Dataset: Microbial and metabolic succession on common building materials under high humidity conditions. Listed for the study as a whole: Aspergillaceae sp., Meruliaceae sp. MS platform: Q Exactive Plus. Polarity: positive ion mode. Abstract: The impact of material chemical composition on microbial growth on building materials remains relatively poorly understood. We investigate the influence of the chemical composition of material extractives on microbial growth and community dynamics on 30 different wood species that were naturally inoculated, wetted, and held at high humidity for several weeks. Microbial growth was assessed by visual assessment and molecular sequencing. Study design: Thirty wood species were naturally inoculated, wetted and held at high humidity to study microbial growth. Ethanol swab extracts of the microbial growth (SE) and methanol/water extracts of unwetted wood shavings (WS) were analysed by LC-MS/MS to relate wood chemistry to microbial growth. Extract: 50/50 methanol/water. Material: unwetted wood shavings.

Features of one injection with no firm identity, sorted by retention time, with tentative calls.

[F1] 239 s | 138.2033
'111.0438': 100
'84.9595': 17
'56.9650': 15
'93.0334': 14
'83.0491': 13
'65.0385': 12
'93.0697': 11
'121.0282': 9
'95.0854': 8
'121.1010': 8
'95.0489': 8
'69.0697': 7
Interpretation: Unassigned.

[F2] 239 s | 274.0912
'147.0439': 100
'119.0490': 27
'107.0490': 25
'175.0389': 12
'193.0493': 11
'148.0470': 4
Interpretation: Tentatively Piscidic Acid, O=C(O)C(O)C(O)(Cc1ccc(O)cc1)C(=O)O (C11H12O7, [M+NH4]+).
Ranked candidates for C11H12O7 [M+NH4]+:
- 0.51 Piscidic Acid, O=C(O)C(O)C(O)(Cc1ccc(O)cc1)C(=O)O
- 0.05 O=C(O)Cc1ccc(O)c(C(O)C(O)C(=O)O)c1
- 0.44 something else
Peak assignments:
- m/z 107.0490 C7H7O+
- m/z 119.0490 C8H7O+
- m/z 147.0439 C9H7O2+
- m/z 175.0389 C10H7O3+ (CH9NO4 lost)
- m/z 193.0493 C10H9O4+ (CH7NO3 lost)

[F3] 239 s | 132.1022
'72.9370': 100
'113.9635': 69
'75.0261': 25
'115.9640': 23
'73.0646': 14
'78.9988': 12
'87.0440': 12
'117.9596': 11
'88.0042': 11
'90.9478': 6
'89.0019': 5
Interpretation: Best ion formula, uncertain: C6H14NO2+. This ion alone may not settle the call. Some main peaks are unassigned, so the spectrum may be mixed.

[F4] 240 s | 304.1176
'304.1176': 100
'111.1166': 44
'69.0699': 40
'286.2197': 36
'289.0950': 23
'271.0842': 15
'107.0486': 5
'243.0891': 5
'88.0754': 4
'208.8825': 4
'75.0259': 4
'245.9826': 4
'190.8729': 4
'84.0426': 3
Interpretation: Low-mass fragments fit 88.0754 C4H10NO+, 69.0699 C5H9+.

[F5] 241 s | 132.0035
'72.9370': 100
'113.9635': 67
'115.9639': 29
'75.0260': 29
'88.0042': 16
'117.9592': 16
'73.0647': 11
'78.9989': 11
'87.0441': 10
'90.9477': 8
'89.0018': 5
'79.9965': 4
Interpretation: Unassigned.

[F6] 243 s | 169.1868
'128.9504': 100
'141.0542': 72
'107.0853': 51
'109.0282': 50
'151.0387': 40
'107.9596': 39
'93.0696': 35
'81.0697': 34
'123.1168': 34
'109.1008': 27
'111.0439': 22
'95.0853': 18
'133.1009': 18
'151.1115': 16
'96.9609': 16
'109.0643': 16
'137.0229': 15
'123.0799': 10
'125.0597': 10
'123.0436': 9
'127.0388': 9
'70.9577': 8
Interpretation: No annotation.

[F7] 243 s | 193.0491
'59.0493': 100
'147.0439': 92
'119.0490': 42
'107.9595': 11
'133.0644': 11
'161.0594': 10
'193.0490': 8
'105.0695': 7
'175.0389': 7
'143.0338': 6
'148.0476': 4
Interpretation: Composition C10H9O4+; not identified further.
Peak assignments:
- m/z 105.0695 C8H9+ (C2O4 lost)
- m/z 119.0490 C8H7O+ (C2H2O3 lost)
- m/z 143.0338 C6H7O4+ (C4H2 lost)
- m/z 147.0439 C9H7O2+ (CH2O2 lost)
- m/z 175.0389 C10H7O3+ (H2O lost)
- m/z 193.0490 C10H9O4+ (precursor)

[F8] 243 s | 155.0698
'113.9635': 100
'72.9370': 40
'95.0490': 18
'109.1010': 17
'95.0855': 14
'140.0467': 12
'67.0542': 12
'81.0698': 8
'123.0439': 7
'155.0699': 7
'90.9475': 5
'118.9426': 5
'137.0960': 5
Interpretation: Composition C8H11O3+; not identified further. May be an in-source fragment. Some main peaks are unassigned, so the spectrum may be mixed.

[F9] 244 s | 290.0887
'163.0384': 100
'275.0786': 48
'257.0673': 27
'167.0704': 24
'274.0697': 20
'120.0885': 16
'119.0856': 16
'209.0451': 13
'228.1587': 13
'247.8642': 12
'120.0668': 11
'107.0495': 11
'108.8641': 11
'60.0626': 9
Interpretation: Low-mass fragments fit 119.0856 C9H11+, 107.0495 C7H7O+.

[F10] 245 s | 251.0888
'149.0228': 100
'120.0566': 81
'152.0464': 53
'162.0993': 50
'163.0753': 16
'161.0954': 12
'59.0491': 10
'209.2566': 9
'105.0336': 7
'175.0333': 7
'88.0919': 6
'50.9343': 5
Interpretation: Best ion formula, uncertain: C11H16NaO5+. This ion alone may not settle the call.
Peak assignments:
- m/z 59.0491 C3H7O+
- m/z 105.0336 C7H5O+
- m/z 120.0566 C8H8O+•
- m/z 149.0228 C8H5O3+
- m/z 152.0464 C8H8O3+•
- m/z 163.0753 C10H11O2+ (CH5NaO3 lost)

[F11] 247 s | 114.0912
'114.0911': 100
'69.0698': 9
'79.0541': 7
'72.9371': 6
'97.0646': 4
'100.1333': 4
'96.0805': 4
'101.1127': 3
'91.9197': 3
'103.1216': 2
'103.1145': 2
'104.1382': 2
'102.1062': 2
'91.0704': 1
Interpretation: Ion C6H12NO+, likely [M+H]+ of C6H11NO; structure open.

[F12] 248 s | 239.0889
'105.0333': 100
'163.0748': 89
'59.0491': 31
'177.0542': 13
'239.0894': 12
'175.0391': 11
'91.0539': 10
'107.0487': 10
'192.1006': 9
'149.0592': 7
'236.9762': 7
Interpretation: Tentatively Lactone G (AA-DEG), O=C1CCCCC(=O)OCCOCCO1 (C10H16O5, [M+Na]+). This ion alone may not settle the call.
Peak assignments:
- m/z 59.0491 C3H7O+
- m/z 91.0539 C7H7+
- m/z 105.0333 C7H5O+
- m/z 107.0487 C7H7O+
- m/z 149.0592 C9H9O2+ (CH7NaO3 lost)
- m/z 163.0748 C10H11O2+ (H5NaO3 lost)
- m/z 239.0894 C10H16NaO5+ (precursor)

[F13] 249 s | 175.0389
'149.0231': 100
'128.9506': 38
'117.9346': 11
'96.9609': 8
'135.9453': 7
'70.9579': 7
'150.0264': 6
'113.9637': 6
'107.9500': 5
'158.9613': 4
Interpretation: Best ion formula, uncertain: C10H7O3+.
Peak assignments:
- m/z 149.0231 C8H5O3+ (C2H2 lost)

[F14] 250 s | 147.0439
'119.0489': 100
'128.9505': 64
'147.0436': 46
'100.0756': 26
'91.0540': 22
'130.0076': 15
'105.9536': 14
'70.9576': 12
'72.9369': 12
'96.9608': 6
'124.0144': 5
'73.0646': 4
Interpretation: Composition C9H7O2+; not identified further. A better scan would help confirm this.

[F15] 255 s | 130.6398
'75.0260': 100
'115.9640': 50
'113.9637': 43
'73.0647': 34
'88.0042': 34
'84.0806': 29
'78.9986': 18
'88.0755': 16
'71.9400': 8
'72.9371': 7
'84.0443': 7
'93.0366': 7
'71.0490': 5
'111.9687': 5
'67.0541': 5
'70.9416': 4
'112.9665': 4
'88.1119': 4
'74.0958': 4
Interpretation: Not annotated.

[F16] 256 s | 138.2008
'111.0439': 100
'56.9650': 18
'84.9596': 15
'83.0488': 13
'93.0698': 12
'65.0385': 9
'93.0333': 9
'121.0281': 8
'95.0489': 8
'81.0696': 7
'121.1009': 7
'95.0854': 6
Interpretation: No confident match or formula.

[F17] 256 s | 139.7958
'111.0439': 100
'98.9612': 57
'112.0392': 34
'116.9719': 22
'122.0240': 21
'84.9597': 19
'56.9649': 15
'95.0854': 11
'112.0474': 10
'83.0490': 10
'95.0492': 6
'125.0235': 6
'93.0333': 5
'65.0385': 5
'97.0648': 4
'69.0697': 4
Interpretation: No confident match or formula.

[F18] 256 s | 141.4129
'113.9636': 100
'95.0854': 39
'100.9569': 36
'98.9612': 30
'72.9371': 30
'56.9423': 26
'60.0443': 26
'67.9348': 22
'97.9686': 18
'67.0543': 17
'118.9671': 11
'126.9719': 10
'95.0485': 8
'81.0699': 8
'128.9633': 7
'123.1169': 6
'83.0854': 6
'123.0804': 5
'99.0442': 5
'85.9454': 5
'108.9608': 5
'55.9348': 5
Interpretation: Unassigned.

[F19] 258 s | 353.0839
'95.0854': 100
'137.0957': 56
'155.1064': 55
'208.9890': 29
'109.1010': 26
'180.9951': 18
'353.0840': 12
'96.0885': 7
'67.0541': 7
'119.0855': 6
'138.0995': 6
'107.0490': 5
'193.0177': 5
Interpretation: Low-mass fragments fit 155.1064 C9H15O2+, 119.0855 C9H11+, 109.1010 C8H13+, 95.0854 C7H11+, 67.0541 C5H7+.

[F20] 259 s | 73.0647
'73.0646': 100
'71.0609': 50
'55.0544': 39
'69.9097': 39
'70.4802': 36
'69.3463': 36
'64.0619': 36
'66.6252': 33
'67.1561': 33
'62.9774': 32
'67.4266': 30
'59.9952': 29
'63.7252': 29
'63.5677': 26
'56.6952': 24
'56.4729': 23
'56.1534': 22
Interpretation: Composition C4H9O+; not identified further. May be an in-source fragment.

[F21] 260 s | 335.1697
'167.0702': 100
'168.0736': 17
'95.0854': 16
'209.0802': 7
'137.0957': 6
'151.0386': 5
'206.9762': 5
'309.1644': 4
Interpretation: Best ion formula, uncertain: C15H27O8+. This ion alone may not settle the call.
Peak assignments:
- m/z 95.0854 C7H11+
- m/z 137.0957 C9H13O+
- m/z 151.0386 C8H7O3+
- m/z 167.0702 C9H11O3+

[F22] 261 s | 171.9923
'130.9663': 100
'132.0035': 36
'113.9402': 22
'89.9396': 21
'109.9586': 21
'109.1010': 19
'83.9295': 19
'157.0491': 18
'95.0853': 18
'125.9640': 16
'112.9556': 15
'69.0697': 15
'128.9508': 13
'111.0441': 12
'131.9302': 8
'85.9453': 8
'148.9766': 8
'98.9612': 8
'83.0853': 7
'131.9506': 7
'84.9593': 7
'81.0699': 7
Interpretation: Unknown.
